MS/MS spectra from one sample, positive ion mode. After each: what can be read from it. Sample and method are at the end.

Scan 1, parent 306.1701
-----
    80.948(2)
    86.097(1) = C5H12N+
    88.076(1) = C4H10NO+
    130.086(2) = C6H12NO2+
    242.117(1) = C15H16NO2+ (loss of C2H8O2)
    262.180(2) = C16H24NO2+ (loss of CO2)
    288.128(2)
    288.166(2)
    289.118(1)
    306.170(100) = precursor
-----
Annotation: Ion formula probably C17H24NO4+. Estimated probability 0.76. It comes off at 0.8 min.

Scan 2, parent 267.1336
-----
    119.086(4) = C9H11+
    120.081(12) = C8H10N+
    121.065(4) = C8H9O+
    166.086(14) = C9H12NO2+
    178.087(4) = C10H12NO2+ (loss of C3H7NO2)
    221.131(9)
    249.089(7)
    249.123(25) = C13H17N2O3+ (loss of H2O)
    250.108(6) = C13H16NO4+ (loss of NH3)
    267.134(100) = precursor
-----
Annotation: Ion C13H19N2O4+, likely [M+H]+ of C13H18N2O4; structure open. Estimated probability 0.84. It comes off at 1.9 min.
Ranked candidates for C13H18N2O4 [M+H]+: 0.20 H-Thr-Phe-OH, CC(O)C(N)C(=O)NC(Cc1ccccc1)C(=O)O; 0.03 NCC(O)CC(=O)NC(Cc1ccccc1)C(=O)O (in silico); 0.77 not listed

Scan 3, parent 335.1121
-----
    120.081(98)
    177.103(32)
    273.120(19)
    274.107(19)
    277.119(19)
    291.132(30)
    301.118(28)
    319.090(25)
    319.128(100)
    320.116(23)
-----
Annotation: Fragments with one fitting formula: 120.081 C8H10N+. It comes off at 2.7 min.

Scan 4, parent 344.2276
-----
    89.060(100) = C4H9O2+
    133.086(73) = C6H13O3+
    177.112(16) = C8H17O4+
    263.091(5)
    281.102(4)
    291.086(4)
    309.097(7)
    309.133(5)
    327.107(5)
    327.201(33) = C14H31O8+ (loss of NH3)
-----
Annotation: [M+NH4]+ of C14H30O8; probably heptaethylene glycol, OCCOCCOCCOCCOCCOCCOCCO or a near isomer. Estimated probability 0.90. It comes off at 3.1 min.
Ranked candidates for C14H30O8 [M+NH4]+: 0.15 heptaethylene glycol, OCCOCCOCCOCCOCCOCCOCCO; 0.85 not listed

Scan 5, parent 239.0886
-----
    89.060(9) = C4H9O2+
    105.070(6) = C8H9+
    133.101(6)
    147.081(5) = C10H11O+ (loss of H5NaO4)
    151.075(5) = C9H11O2+ (loss of CH5NaO3)
    175.075(7)
    193.085(7) = C9H14NaO3+ (loss of CH2O2)
    194.117(5)
    222.113(6)
    239.089(100) = precursor
-----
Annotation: Ion formula probably C10H16NaO5+. Estimated probability 0.58. It comes off at 3.3 min.

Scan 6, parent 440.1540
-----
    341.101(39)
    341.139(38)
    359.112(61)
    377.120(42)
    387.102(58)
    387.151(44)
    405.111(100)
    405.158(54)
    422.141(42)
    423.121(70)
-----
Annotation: Unknown. It comes off at 3.8 min.

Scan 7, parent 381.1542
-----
    188.047(34) = C11H8O3+•
    211.112(28) = C15H15O+
    229.123(33) = C15H17O2+
    271.132(35)
    299.128(46) = C18H19O4+ (loss of CH6O4)
    317.139(43) = C18H21O5+ (loss of CH2O2 + H2O)
    345.134(53) = C19H21O6+ (loss of 2 H2O)
    363.147(70)
    364.141(36)
    381.155(100) = precursor
-----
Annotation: Ion C19H25O8+, likely [M+H]+ of C19H24O8; structure open. Estimated probability 0.94. It comes off at 4.3 min.

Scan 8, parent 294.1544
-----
    87.045(100) = C4H7O2+
    105.055(30) = C4H9O3+
    150.091(3)
    155.070(28) = C8H11O3+
    173.081(26) = C8H13O4+
    191.091(22) = C8H15O5+
    248.130(3)
    258.113(3)
    259.117(5)
    276.124(9)
-----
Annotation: Tentatively 3R-[3R-(3R-Hydroxybutyryloxy)-butyryloxy)buteric acid, CC(O)CC(=O)OC(C)CC(=O)OC(C)CC(=O)O (C12H20O7, [M+NH4]+). Class: Carboxylic acids and derivatives. Estimated probability 0.70. It comes off at 5.0 min.
Ranked candidates for C12H20O7 [M+NH4]+: 0.70 3R-[3R-(3R-Hydroxybutyryloxy)-butyryloxy)buteric acid, CC(O)CC(=O)OC(C)CC(=O)OC(C)CC(=O)O; 0.30 not listed

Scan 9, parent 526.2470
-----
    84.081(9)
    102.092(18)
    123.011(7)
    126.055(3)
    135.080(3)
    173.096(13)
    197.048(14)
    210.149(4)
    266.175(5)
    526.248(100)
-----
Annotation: Fragments with one fitting formula: 135.080 C9H11O+, 126.055 C6H8NO2+, 102.092 C5H12NO+, 84.081 C5H10N+. Candidate ion formulas, none certain: C26H40NO8S+ 0.46. It comes off at 5.6 min.

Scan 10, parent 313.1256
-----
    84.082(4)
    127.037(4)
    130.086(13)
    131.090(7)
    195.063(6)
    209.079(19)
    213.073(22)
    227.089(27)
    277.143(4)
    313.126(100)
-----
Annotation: Fragments with one fitting formula: 130.086 C6H12NO2+, 84.082 C5H10N+. It comes off at 5.7 min.

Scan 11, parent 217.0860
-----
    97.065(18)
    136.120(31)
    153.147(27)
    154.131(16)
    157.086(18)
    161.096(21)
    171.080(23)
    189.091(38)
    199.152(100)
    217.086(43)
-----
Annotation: Ion formula probably C13H13O3+. Some main peaks are unassigned, so the spectrum may be mixed. It comes off at 5.8 min.

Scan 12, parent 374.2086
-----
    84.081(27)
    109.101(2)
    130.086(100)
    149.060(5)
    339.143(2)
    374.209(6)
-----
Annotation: Fragments with one fitting formula: 130.086 C6H12NO2+, 84.081 C5H10N+. Candidate ion formulas, none certain: C18H33NO5P+ 0.21. It comes off at 5.9 min.

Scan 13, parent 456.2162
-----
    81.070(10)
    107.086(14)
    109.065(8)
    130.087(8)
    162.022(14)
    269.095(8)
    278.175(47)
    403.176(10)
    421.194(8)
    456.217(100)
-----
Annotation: Fragments with one fitting formula: 130.087 C6H12NO2+, 109.065 C7H9O+, 107.086 C8H11+, 81.070 C6H9+. Candidate ion formulas, none certain: C21H34N3O6S+ 0.19. It comes off at 6.0 min.

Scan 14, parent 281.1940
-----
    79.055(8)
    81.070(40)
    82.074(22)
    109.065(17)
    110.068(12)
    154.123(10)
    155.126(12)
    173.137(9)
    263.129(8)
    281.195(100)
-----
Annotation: Fragments with one fitting formula: 154.123 C9H16NO+, 109.065 C7H9O+, 81.070 C6H9+, 79.055 C6H7+. It comes off at 6.1 min.

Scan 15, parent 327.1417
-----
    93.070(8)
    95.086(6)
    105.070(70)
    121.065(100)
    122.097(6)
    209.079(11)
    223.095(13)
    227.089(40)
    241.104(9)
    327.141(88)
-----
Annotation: Fragments with one fitting formula: 122.097 C8H12N+, 121.065 C8H9O+, 105.070 C8H9+, 95.086 C7H11+, 93.070 C7H9+. It comes off at 6.4 min.

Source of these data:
Source given for the study: environmental samples
Mass spectrometer: Q Exactive
Preparation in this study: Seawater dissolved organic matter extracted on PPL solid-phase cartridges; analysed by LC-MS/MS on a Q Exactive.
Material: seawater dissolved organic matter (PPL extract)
Extract: PPL solid phase extraction
Setting: coastal survey (MBHUI)
Data set: Hawaii SMART and MBHUI coastal survey by LC-MS/MS
